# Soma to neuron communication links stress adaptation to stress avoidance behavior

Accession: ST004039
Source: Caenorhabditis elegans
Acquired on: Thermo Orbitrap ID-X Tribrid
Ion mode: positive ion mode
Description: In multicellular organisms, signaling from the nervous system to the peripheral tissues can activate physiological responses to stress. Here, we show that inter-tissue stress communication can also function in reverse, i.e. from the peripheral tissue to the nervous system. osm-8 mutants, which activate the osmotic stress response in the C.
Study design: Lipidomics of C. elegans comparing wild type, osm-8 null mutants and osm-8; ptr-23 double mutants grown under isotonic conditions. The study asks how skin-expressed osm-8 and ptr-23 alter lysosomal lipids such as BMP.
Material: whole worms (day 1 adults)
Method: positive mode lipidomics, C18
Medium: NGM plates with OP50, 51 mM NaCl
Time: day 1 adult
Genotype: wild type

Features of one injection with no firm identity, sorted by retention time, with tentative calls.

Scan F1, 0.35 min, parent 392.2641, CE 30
51.0667 = 41
88.1120 = 100 = C5H14N+
97.0644 = 78 = C6H9O+
99.0442 = 57 = C5H7O2+
101.0594 = 43 = C5H9O2+
113.0599 = 72 = C6H9O2+
149.0242 = 58
170.0444 = 34 = C7H8NO4+
Annotation: Best ion formula, uncertain: C19H38NO7+. The spectrum may be mixed.

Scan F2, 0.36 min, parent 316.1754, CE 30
88.1117 = 51 = C5H14N+
111.0441 = 100 = C6H7O2+
127.0638 = 39
127.9626 = 42
145.1914 = 49
Annotation: Best ion formula, uncertain: C15H26NO6+. A better scan would help confirm this. The spectrum may be mixed.

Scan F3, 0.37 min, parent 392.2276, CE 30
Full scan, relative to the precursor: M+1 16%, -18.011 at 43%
88.1120 = 100 = C5H14N+
97.0644 = 74 = C6H9O+
101.0597 = 66 = C5H9O2+
107.8897 = 39
111.0801 = 48 = C7H11O+
113.0599 = 84 = C6H9O2+
149.0230 = 77 = C8H5O3+
187.8556 = 42
279.9956 = 43
315.1723 = 51
Annotation: Best ion formula, uncertain: C18H34NO8+.

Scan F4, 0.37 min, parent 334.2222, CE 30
69.0700 = 27 = C5H9+
95.0853 = 25 = C7H11+
97.0645 = 100 = C6H9O+
101.0592 = 52 = C5H9O2+
109.0646 = 23 = C7H9O+
111.0802 = 42 = C7H11O+
113.0597 = 69 = C6H9O2+
115.0752 = 33 = C6H11O2+
123.0801 = 34 = C8H11O+
131.0699 = 27 = C6H11O3+
142.9182 = 20
149.0588 = 27 = C9H9O2+ loss of C7H23NO4
155.1060 = 22 = C9H15O2+ loss of C7H17NO4
298.8007 = 21
310.9229 = 29
Annotation: C16H32NO6+; most likely C16H28O6 as [M+NH4]+. No structure assigned. The spectrum may be mixed.

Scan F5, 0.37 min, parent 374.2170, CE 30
62.9534 = 35
88.1121 = 100 = C5H14N+
99.0441 = 62 = C5H7O2+
193.8759 = 39
225.0447 = 41
277.9528 = 40
Annotation: Best ion formula, uncertain: C18H32NO7+. A better scan would help confirm this. The spectrum may be mixed.

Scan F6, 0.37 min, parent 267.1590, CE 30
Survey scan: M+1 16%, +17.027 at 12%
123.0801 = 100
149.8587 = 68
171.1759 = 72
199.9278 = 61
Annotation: The ion is C15H23O4+.

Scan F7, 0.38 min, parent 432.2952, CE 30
88.1117 = 100 = C5H14N+
173.8373 = 21
200.9456 = 17
274.7086 = 21
317.8145 = 22
Annotation: Best ion formula, uncertain: C22H42NO7+. A better scan would help confirm this. The spectrum may be mixed.

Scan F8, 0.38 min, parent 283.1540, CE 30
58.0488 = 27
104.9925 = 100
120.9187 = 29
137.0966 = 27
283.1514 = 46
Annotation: Best ion formula, uncertain: C15H23O5+. This ion alone may not settle the call. Some main peaks are unassigned, so the spectrum may be mixed. The spectrum may be mixed.

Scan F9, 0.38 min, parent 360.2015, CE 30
81.9622 = 41
88.1120 = 100 = C5H14N+
97.0645 = 79 = C6H9O+
139.0753 = 46 = C8H11O2+
Annotation: Best ion formula, uncertain: C17H30NO7+. A better scan would help confirm this. The spectrum may be mixed.

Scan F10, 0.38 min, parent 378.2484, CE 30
55.0541 = 51 = C4H7+
57.0336 = 86 = C3H5O+
71.0490 = 61 = C4H7O+
73.0648 = 50 = C4H9O+
97.0646 = 93 = C6H9O+
99.0438 = 100 = C5H7O2+
101.0598 = 51 = C5H9O2+
111.0796 = 53 = C7H11O+
115.0752 = 53 = C6H11O2+
123.0801 = 75 = C8H11O+
131.0713 = 40
141.0914 = 77 = C8H13O2+
Annotation: C18H36NO7+; most likely C18H32O7 as [M+NH4]+. No structure assigned. The spectrum may be mixed.

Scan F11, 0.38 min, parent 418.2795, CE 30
86.8706 = 53
88.1118 = 100 = C5H14N+
97.0646 = 80 = C6H9O+
160.0107 = 50
Annotation: Best ion formula, uncertain: C21H40NO7+. A better scan would help confirm this. The spectrum may be mixed.

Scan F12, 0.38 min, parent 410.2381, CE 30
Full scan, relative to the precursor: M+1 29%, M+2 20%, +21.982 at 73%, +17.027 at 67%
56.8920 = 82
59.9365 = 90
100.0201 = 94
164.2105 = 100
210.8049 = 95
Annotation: Best ion formula, uncertain: C18H36NO9+. This ion alone may not settle the call. Some main peaks are unassigned, so the spectrum may be mixed.

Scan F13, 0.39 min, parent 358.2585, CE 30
88.1121 = 100 = C5H14N+
113.0595 = 30 = C6H9O2+
150.8893 = 31
314.9190 = 27
Annotation: Best ion formula, uncertain: C19H36NO5+. The spectrum may be mixed.

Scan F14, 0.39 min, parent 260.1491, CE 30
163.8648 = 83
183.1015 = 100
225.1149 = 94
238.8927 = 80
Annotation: The ion is C12H22NO5+.

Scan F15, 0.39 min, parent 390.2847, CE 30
88.1117 = 100 = C5H14N+
97.0646 = 83 = C6H9O+
114.0442 = 45
123.0799 = 57 = C8H11O+
149.0237 = 58 = C8H5O3+
292.1237 = 54
Annotation: Best ion formula, uncertain: C20H40NO6+. The spectrum may be mixed.

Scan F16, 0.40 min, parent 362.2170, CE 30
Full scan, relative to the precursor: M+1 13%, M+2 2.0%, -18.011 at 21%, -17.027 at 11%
57.0334 = 19 = C3H5O+
59.0491 = 19 = C3H7O+
69.0700 = 16 = C5H9+
71.0490 = 16 = C4H7O+
74.0963 = 21
85.0646 = 16 = C5H9O+
88.1119 = 22
95.0853 = 18 = C7H11+
97.0645 = 75 = C6H9O+
99.0439 = 100 = C5H7O2+
101.0594 = 43 = C5H9O2+
104.9921 = 50
111.0803 = 34 = C7H11O+
113.0594 = 57 = C6H9O2+
115.0750 = 27 = C6H11O2+
123.0800 = 29 = C8H11O+
131.0702 = 19 = C6H11O3+
157.0860 = 20 = C8H13O3+
Annotation: Best ion formula, uncertain: C17H32NO7+.

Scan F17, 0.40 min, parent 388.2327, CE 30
88.1121 = 100 = C5H14N+
123.0801 = 22 = C8H11O+
290.0738 = 18
353.0966 = 17
Annotation: Best ion formula, uncertain: C19H34NO7+. A better scan would help confirm this. The spectrum may be mixed.

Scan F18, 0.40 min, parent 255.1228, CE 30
109.0643 = 68 = C7H9O+ loss of C6H10O4
111.0439 = 100 = C6H7O2+ loss of C7H12O3
121.1014 = 69 = C9H13+ loss of C4H6O5
191.1802 = 88
Annotation: Best ion formula, uncertain: C13H19O5+. The spectrum may be mixed.

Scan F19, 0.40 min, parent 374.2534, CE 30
59.0603 = 51
88.1120 = 100 = C5H14N+
123.0808 = 49 = C8H11O+
372.3704 = 39
Annotation: Best ion formula, uncertain: C19H36NO6+. A better scan would help confirm this. The spectrum may be mixed.

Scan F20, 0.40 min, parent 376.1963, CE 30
88.1120 = 100
93.0820 = 42
97.0647 = 47 = C6H9O+
99.0441 = 100 = C5H7O2+
101.0593 = 60 = C5H9O2+
102.8950 = 47
113.0601 = 76 = C6H9O2+
121.0443 = 47
123.0796 = 49 = C8H11O+
145.1657 = 43
Annotation: Best ion formula, uncertain: C17H30NO8+. The spectrum may be mixed.

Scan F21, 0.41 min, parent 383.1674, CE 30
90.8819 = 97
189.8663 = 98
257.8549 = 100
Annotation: Best ion formula, uncertain: C17H28NaO8+. This ion alone may not settle the call. The spectrum may be mixed.

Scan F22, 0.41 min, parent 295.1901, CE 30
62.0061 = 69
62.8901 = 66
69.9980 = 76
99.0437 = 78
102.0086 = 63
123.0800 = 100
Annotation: The ion is C17H27O4+. A better scan would help confirm this. The spectrum may be mixed.

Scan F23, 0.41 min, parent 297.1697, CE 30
109.1012 = 100 = C8H13+ loss of C8H12O5
135.1174 = 67 = C10H15+ loss of C6H10O5
157.7984 = 67
Annotation: Best ion formula, uncertain: C16H25O5+. This ion alone may not settle the call. The spectrum may be mixed.

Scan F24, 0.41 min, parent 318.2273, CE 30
97.0648 = 67 = C6H9O+
99.0436 = 100 = C5H7O2+
101.0594 = 42 = C5H9O2+
109.1007 = 25 = C8H13+
113.0595 = 43 = C6H9O2+
115.0755 = 53 = C6H11O2+
129.0099 = 22
141.0911 = 26 = C8H13O2+ loss of C8H19NO3
157.0860 = 43 = C8H13O3+ loss of C8H19NO2
250.1951 = 22
Annotation: Best ion formula, uncertain: C16H32NO5+. The spectrum may be mixed.

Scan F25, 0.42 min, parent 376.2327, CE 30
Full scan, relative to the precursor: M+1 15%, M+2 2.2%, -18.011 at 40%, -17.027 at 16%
59.0604 = 57
72.0488 = 44
88.1120 = 74 = C5H14N+
97.0021 = 47
97.0648 = 70 = C6H9O+
99.0441 = 100 = C5H7O2+
113.0592 = 70 = C6H9O2+
123.0808 = 53 = C8H11O+
127.0753 = 48 = C7H11O2+
169.0857 = 60 = C9H13O3+
Annotation: Best ion formula, uncertain: C18H34NO7+.
